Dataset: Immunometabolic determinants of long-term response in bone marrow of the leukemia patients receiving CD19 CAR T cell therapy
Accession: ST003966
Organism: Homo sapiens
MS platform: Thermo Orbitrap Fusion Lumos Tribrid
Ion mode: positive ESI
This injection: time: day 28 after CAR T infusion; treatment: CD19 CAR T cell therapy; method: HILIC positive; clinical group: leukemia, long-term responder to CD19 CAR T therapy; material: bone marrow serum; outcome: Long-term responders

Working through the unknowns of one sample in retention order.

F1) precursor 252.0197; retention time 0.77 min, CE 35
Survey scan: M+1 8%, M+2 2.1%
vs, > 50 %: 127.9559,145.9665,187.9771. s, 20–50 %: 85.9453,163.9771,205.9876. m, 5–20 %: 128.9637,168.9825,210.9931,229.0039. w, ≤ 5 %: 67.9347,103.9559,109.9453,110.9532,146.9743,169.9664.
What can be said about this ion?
Likely inorganic or metal-containing ion. Confidence 0.80.

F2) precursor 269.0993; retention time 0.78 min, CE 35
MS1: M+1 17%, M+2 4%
vs, > 50 %: 241.0679 [C15H13OS+],269.0989 [C17H17OS+ precursor]. s, 20–50 %: 213.0363 [C13H9OS+]. m, 5–20 %: 57.0697 [C4H9+],91.0539 [C7H7+],104.9919,135.0259 [C8H7S+],137.0052 [C7H5OS+],184.0335 [C12H8S+•],185.0415 [C12H9S+],225.0363 [C14H9OS+],240.0606,254.0735. w, ≤ 5 %: 55.0540 [C4H7+],60.0442,78.0253,95.0852 [C7H11+],203.9474.
What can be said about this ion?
Likely 2,4-Diethyl-thioxanthen-9-one, CCc1cc(CC)c2sc3ccccc3c(=O)c2c1 or a close isomer (C17H16OS, [M+H]+). Class: Benzothiophenes. Confidence 0.89.
Structure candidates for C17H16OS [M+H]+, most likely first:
- 2,4-Diethyl-thioxanthen-9-one, CCc1cc(CC)c2sc3ccccc3c(=O)c2c1 (44%)
- other (56%)

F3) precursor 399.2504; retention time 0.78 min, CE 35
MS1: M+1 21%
vs, > 50 %: 57.0697 [C4H9+],199.0728 [C6H16O5P+]. s, 20–50 %: 55.0540 [C4H7+],83.0853 [C6H11+],299.1621. m, 5–20 %: 59.0489 [C3H7O+],73.0281 [C3H5O2+],98.9839 [H4O4P+],101.0958 [C6H13O+],124.9995 [C2H6O4P+],143.0102 [C2H8O5P+]. w, ≤ 5 %: 87.0439,95.0852,225.0886,243.0995,253.1048,399.2506 [C18H40O7P+ precursor].
Identity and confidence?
[M+H]+ of C18H39O7P; best candidate, uncertain: Tri(butoxyethyl)phosphate, CCCCOCCOP(=O)(OCCOCCCC)OCCOCCCC. Class: Organic phosphoric acids and derivatives. Confidence 0.55.
Structure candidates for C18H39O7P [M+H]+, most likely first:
- Tri(butoxyethyl)phosphate, CCCCOCCOP(=O)(OCCOCCCC)OCCOCCCC (55%)
- other (45%)

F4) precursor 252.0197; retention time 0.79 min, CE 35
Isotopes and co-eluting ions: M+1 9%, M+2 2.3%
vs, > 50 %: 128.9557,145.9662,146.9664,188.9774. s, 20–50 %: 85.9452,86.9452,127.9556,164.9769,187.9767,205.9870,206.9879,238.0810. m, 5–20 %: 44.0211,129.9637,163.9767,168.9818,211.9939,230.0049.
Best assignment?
Likely inorganic or metal-containing ion. Confidence 0.80.

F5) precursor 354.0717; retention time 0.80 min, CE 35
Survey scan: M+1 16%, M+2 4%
vs, > 50 %: 110.0596 [C6H8NO+],126.0545 [C6H8NO2+],138.0546 [C7H8NO2+],139.0579. s, 20–50 %: 111.0630,127.0579,170.0265 [C7H8NO2S+],171.0298,185.0518 [C8H7F2N2O+]. m, 5–20 %: 53.0384 [C4H5+],59.9564,80.0492 [C5H6N+],108.0441 [C6H6NO+],109.0475,177.1141,186.0552. w, ≤ 5 %: 156.0656,202.8055.
Identity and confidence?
[M+H]+ of C15H13F2N3O3S; best candidate, uncertain: 4'-O-Demethyl pantoprazole sulfide, COc1c(CSc2nc3ccc(OC(F)F)cc3[nH]2)[nH]ccc1=O. Class: Benzimidazoles. Confidence 0.51.
Structure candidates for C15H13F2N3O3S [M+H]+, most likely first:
- 4'-O-Demethyl pantoprazole sulfide, COc1c(CSc2nc3ccc(OC(F)F)cc3[nH]2)[nH]ccc1=O (51%)
- other (49%)

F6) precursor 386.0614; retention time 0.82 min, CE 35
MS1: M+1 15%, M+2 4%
vs, > 50 %: 110.0597 [C6H8NO+],126.0545 [C6H8NO2+],127.0579 [C7H11S+],138.0545 [C7H8NO2+]. s, 20–50 %: 111.0630,139.0578,154.0494,156.0650,157.0684,185.0516 [C8H7F2N2O+],186.0550. m, 5–20 %: 121.0519 [C7H7NO+•],122.0551,139.0628,140.0662,155.0526,179.0809 [C9H11N2O2+],323.1010.
What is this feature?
Ion C15H14F2N3O5S+, likely [M+H]+ of C15H13F2N3O5S; structure open. Class: Benzimidazoles. This scan alone may not settle the call. Confidence 0.89.
Structure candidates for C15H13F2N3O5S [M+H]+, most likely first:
- COc1c(CS(=O)(=O)c2nc3ccc(OC(F)F)cc3[nH]2)[nH]ccc1=O (in silico) (15%)
- other (85%)

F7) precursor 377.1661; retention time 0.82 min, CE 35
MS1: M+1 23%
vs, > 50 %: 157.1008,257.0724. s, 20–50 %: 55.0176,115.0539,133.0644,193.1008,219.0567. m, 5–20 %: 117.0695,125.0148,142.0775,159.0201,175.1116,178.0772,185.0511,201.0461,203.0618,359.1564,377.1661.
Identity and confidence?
Tentative composition C24H26O2P+.

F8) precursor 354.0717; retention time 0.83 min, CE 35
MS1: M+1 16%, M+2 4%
vs, > 50 %: 253.1041. s, 20–50 %: 110.0597 [C6H8NO+],126.0545 [C6H8NO2+],138.0546 [C7H8NO2+],172.0225. m, 5–20 %: 59.9170,61.9467,68.8856,87.0436 [C4H7O2+],111.0632,136.0388 [C7H6NO2+],143.1415,149.1614,156.0650,163.9965,185.0516 [C8H7F2N2O+],189.0539,281.2631.
Which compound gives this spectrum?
Ion formula C15H14F2N3O3S+; adduct and structure open. Confidence 0.91.
